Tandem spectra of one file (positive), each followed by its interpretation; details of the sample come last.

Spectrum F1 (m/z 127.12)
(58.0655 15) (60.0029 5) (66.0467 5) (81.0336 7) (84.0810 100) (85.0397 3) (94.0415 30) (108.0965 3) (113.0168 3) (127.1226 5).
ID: No annotation. Retention time: 12.8 min.

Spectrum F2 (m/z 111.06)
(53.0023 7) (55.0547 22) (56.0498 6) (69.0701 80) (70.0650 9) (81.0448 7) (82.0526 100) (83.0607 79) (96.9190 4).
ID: No annotation. Retention time: 12.5 min.

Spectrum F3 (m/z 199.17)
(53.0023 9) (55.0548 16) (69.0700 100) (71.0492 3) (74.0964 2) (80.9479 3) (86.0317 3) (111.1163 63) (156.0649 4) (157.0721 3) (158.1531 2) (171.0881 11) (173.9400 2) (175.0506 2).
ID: Fragments with one fitting formula: 69.0700 C5H9+. Retention time: 12.4 min.

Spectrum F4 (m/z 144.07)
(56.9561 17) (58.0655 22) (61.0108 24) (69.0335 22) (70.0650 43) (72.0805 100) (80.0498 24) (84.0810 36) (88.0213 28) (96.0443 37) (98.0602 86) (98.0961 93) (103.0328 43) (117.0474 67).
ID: Fragments with one fitting formula: 98.0961 C6H12N+, 84.0810 C5H10N+, 72.0805 C4H10N+, 70.0650 C4H8N+. Often a marker: 84.0810 (lysine or pipecolate immonium), 70.0650 (proline immonium); isomers are possible. Retention time: 12.8 min.

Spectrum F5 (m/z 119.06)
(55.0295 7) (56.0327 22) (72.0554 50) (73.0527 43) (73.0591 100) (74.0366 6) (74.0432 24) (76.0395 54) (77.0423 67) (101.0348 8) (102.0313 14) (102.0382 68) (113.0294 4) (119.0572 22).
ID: Fragments with one fitting formula: 55.0295 C2H3N2+. Retention time: 12.8 min.

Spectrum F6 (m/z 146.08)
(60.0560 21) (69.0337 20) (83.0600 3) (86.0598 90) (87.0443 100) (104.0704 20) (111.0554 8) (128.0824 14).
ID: Fragments with one fitting formula: 104.0704 C4H10NO2+, 87.0443 C4H7O2+, 86.0598 C4H8NO+, 69.0337 C4H5O+. Retention time: 12.4 min.

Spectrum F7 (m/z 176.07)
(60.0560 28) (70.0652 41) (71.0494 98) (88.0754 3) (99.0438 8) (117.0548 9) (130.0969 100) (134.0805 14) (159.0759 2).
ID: Fragments with one fitting formula: 117.0548 C5H9O3+, 71.0494 C4H7O+, 70.0652 C4H8N+. Often a marker: 70.0652 (proline immonium); isomers are possible. Retention time: 12.6 min.

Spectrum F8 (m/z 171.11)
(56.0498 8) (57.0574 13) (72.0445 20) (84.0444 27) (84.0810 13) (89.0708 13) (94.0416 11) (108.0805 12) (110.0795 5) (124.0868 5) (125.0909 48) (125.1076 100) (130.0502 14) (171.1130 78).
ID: Fragments with one fitting formula: 124.0868 C6H10N3+, 89.0708 C3H9N2O+. Retention time: 12.6 min.

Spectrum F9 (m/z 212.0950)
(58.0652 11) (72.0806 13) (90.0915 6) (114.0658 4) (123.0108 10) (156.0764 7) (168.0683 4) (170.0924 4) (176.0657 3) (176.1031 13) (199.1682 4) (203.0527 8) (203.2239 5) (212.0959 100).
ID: Fragments with one fitting formula: 90.0915 C4H12NO+, 72.0806 C4H10N+, 58.0652 C3H8N+. Retention time: 12.7 min.

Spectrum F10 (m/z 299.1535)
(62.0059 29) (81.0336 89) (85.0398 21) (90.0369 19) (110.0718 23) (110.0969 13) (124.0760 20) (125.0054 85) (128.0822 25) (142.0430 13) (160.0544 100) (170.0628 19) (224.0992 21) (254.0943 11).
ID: Fragments with one fitting formula: 128.0822 C5H10N3O+, 124.0760 C7H10NO+, 110.0969 C7H12N+, 110.0718 C5H8N3+, 85.0398 C3H5N2O+, 81.0336 C5H5O+. Often a marker: 110.0718 (histidine immonium); isomers are possible. Retention time: 12.6 min.

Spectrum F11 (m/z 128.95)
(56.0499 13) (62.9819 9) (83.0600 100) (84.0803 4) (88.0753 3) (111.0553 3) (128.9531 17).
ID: Unassigned. Retention time: 12.7 min.

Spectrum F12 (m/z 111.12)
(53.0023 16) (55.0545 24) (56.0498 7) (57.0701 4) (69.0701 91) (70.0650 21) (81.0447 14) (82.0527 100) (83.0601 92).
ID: Unknown. Retention time: 12.7 min.

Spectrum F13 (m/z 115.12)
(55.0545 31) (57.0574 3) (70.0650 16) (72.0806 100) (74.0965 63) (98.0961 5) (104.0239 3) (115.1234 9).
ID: Unassigned. Retention time: 12.5 min.

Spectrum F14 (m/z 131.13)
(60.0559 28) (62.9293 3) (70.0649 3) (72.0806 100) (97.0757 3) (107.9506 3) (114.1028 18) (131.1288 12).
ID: Fragments with one fitting formula: 114.1028 C5H12N3+, 72.0806 C4H10N+. Retention time: 12.6 min.

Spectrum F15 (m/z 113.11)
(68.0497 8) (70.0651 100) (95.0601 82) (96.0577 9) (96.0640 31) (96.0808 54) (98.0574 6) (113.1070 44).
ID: Not annotated. Retention time: 12.6 min.

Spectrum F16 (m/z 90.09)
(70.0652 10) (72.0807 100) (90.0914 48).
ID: Fragments with one fitting formula: 72.0807 C4H10N+. Retention time: 12.5 min.

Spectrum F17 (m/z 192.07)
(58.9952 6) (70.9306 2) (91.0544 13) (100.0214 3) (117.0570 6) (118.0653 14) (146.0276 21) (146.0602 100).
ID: Ion formula probably C6H11N2O5+. The selected precursor is its M+1 isotope peak. Retention time: 12.4 min.

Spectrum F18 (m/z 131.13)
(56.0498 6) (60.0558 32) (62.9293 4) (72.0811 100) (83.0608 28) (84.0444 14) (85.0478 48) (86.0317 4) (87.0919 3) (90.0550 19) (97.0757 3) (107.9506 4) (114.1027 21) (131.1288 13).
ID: Fragments with one fitting formula: 114.1027 C5H12N3+, 72.0811 C4H10N+, 56.0498 C3H6N+. Retention time: 12.4 min.

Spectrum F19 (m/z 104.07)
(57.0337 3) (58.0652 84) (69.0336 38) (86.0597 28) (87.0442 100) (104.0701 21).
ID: Fragments with one fitting formula: 87.0442 C4H7O2+, 86.0597 C4H8NO+, 58.0652 C3H8N+. Retention time: 12.5 min.

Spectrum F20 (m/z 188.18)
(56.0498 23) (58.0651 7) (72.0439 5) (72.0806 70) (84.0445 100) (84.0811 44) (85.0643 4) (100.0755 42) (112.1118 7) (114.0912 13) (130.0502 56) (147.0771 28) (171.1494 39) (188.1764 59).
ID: No confident match or formula. Retention time: 12.4 min.

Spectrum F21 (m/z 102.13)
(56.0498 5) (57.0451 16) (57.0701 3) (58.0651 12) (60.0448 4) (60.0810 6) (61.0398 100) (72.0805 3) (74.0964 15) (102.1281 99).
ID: Not annotated. Retention time: 12.5 min.

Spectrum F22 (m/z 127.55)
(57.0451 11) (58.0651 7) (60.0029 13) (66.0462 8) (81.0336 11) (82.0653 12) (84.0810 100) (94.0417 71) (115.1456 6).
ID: No confident match or formula. Retention time: 12.8 min.

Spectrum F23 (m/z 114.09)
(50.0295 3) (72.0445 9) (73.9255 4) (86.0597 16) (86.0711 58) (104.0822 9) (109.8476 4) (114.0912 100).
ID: Fragments with one fitting formula: 86.0711 C3H8N3+, 86.0597 C4H8NO+, 72.0445 C3H6NO+. Retention time: 12.7 min.

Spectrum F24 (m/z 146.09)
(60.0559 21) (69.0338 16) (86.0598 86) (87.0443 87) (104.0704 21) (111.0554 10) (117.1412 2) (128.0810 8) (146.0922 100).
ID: Unassigned. Retention time: 12.5 min.

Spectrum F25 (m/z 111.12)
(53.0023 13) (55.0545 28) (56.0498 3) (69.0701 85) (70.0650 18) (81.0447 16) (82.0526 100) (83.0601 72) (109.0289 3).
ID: Not annotated. Retention time: 12.4 min.

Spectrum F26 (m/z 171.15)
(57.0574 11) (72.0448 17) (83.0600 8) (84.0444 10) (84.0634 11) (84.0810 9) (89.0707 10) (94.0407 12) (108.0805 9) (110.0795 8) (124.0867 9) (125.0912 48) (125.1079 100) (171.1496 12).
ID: Fragments with one fitting formula: 125.1079 C7H13N2+, 89.0707 C3H9N2O+, 84.0810 C5H10N+, 84.0444 C4H6NO+, 83.0600 C4H7N2+, 72.0448 C3H6NO+. Retention time: 12.6 min.

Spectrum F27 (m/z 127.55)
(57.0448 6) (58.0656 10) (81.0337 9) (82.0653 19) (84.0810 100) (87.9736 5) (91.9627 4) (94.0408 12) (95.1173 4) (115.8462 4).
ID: Unknown. Retention time: 12.5 min.

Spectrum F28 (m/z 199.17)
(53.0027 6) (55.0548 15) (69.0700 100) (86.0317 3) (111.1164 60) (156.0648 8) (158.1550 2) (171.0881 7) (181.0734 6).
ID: Fragments with one fitting formula: 111.1164 C8H15+, 69.0700 C5H9+, 55.0548 C4H7+. Retention time: 12.7 min.

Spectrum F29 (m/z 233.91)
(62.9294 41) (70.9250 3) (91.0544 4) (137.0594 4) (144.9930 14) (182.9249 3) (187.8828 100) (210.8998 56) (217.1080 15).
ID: Reads as inorganic or metal-containing ion. Confidence 0.80. Retention time: 12.8 min.

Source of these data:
Organism: Homo sapiens
Instrument: Q Exactive
Preparation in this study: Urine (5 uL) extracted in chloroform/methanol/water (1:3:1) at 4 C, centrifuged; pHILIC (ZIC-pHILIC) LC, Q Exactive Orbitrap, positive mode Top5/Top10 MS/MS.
Material: urine
Smoking: NonSmoker
Method: pHILIC, Q Exactive, positive mode MS/MS
Extract: chloroform/methanol/water (1:3:1)
Clinical group: resistant hypertension patients
Title: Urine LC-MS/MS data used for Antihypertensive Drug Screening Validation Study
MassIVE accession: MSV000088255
